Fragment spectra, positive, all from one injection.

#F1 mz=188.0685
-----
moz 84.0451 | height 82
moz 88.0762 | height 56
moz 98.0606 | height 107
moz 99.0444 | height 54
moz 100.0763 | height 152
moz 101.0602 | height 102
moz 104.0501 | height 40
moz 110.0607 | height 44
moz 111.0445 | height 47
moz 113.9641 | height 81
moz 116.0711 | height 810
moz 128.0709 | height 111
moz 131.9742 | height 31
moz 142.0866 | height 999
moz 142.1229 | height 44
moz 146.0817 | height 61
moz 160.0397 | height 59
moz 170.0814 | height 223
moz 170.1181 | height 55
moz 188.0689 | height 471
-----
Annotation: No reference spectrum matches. No formula scored well. Low-mass fragments fit 116.0711 C5H10NO2+, 100.0763 C5H10NO+, 99.0444 C5H7O2+, 98.0606 C5H8NO+, 88.0762 C4H10NO+, 84.0451 C4H6NO+. RT = 0.9 min

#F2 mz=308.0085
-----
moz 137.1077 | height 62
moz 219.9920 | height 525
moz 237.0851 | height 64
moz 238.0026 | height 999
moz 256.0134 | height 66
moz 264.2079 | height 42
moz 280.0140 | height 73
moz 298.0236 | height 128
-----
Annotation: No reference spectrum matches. Formula candidates: C9H12NO7P2+ (score 0.19, explains 70%); C11H12Cl2NO5+ (score 0.08, explains 64%). RT = 0.9 min

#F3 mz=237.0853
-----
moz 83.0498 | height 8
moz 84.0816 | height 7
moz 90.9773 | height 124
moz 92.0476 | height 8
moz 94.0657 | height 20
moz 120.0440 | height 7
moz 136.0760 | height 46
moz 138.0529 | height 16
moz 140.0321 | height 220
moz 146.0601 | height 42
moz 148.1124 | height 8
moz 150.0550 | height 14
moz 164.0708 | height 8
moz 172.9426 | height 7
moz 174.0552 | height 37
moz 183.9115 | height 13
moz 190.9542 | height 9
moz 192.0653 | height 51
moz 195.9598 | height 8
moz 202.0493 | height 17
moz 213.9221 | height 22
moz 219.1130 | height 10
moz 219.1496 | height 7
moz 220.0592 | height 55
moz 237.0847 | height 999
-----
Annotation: Ion formula probably C9H14N2NaO4+. Confidence 0.56. RT = 0.9 min.
Candidates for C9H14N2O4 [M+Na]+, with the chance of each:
16% 1-(2-acetamidoacetyl)pyrrolidine-2-carboxylic acid, CC(=O)NCC(=O)N1CCCC1C(=O)O
84% not listed
Peaks:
94.0657 C6H8N+
136.0760 C8H10NO+
138.0529 C5H9NNaO2+
140.0321 C4H7NNaO3+
146.0601 C9H8NO+
150.0550 C8H8NO2+
220.0592 C9H11NNaO4+
237.0847 C9H14N2NaO4+ (precursor)

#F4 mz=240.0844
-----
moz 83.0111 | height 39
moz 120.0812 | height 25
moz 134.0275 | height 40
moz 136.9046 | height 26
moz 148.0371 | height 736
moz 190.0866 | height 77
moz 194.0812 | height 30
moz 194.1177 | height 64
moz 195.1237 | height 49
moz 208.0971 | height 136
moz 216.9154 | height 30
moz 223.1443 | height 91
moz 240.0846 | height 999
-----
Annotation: Ion formula probably C9H15NNaO5+. Another ion of the same compound would help confirm this. Confidence 0.57. RT = 0.9 min.
Peaks:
83.0111 C2H4NaO2+
148.0371 C6H7NNaO2+
240.0846 C9H15NNaO5+ (precursor)

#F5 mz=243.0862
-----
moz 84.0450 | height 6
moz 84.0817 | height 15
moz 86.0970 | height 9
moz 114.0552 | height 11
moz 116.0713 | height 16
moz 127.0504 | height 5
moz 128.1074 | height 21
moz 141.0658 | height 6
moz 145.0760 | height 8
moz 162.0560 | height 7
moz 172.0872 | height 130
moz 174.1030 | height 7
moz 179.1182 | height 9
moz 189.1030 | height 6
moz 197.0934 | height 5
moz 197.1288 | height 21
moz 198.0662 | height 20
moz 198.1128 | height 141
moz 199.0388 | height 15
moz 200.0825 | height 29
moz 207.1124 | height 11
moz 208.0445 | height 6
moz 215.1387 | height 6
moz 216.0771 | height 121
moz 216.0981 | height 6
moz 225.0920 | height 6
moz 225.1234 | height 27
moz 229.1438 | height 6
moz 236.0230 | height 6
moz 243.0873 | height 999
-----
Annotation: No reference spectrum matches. No formula scored well. Low-mass fragments fit 172.0872 C10H10N3+, 145.0760 C9H9N2+, 114.0552 C5H8NO2+, 84.0817 C5H10N+. RT = 0.9 min

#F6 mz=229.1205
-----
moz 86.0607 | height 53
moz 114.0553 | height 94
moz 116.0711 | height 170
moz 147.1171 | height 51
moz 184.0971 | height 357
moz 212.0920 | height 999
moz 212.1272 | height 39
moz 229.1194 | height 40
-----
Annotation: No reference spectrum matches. No formula scored well. Low-mass fragments fit 147.1171 C11H15+, 116.0711 C5H10NO2+, 114.0553 C5H8NO2+, 86.0607 C4H8NO+. RT = 0.9 min

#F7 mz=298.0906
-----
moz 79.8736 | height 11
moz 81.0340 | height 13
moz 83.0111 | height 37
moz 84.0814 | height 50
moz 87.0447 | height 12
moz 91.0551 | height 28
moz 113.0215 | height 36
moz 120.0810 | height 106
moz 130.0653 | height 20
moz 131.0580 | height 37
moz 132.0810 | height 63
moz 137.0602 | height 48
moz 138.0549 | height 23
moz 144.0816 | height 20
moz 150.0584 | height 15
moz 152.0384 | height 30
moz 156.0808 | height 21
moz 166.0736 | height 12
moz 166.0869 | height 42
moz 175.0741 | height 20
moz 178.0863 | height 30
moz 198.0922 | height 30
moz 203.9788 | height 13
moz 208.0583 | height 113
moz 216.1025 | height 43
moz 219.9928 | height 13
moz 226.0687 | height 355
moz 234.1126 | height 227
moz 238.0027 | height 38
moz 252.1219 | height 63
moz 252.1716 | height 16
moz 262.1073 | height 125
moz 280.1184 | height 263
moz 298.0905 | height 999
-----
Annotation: Ion formula probably C11H17NNaO7+. Confidence 0.65. RT = 0.9 min.
Candidates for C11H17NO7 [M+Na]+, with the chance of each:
30% CC(O)=NC1C2OCC(O2)C(O)C1OC(C)C(=O)O
70% not listed
Peaks:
83.0111 C2H4NaO2+
84.0814 C5H10N+
91.0551 C7H7+
113.0215 C3H6NaO3+
120.0810 C8H10N+
130.0653 C9H8N+
132.0810 C9H10N+
137.0602 C8H9O2+
138.0549 C7H8NO2+
144.0816 C10H10N+
156.0808 C11H10N+
166.0869 C9H12NO2+
175.0741 C9H12NaO2+
178.0863 C10H12NO2+
208.0583 C8H11NNaO4+
226.0687 C8H13NNaO5+
298.0905 C11H17NNaO7+ (precursor)

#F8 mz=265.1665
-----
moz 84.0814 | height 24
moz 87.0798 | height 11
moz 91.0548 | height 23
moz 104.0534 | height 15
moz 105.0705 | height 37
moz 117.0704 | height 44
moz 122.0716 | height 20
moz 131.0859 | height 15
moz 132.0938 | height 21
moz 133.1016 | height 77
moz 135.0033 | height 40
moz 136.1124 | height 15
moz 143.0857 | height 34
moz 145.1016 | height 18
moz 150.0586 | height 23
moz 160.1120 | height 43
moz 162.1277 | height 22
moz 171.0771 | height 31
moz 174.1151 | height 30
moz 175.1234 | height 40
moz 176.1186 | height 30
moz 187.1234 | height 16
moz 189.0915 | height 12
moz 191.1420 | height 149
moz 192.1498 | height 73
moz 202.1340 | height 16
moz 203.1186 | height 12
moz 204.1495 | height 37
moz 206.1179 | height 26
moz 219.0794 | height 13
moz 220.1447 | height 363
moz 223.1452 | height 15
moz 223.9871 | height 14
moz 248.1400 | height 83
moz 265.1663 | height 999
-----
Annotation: Ion C13H21N4O2+, likely [M+H]+ of C13H20N4O2; structure open. A better scan would help confirm this. Confidence 0.73. RT = 0.9 min.
Peaks:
84.0814 C5H10N+
91.0548 C7H7+
105.0705 C8H9+
117.0704 C9H9+
122.0716 C6H8N3+
131.0859 C10H11+
133.1016 C10H13+
143.0857 C11H11+
145.1016 C11H13+
160.1120 C11H14N+
162.1277 C11H16N+
175.1234 C11H15N2+
176.1186 C10H14N3+
187.1234 C12H15N2+
191.1420 C11H17N3+•
192.1498 C11H18N3+
202.1340 C12H16N3+
204.1495 C12H18N3+
206.1179 C12H16NO2+
220.1447 C12H18N3O+
223.1452 C12H19N2O2+
248.1400 C13H18N3O2+
265.1663 C13H21N4O2+ (precursor)

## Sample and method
Species: Mus musculus
Mass spectrometer: Q Exactive
Study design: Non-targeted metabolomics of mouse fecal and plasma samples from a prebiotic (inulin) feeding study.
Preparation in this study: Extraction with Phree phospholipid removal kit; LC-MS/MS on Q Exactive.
Treatment: inulin prebiotic
Extract: Phree phospholipid removal kit
Material: feces
Dataset: Plasma and Fecal Samples
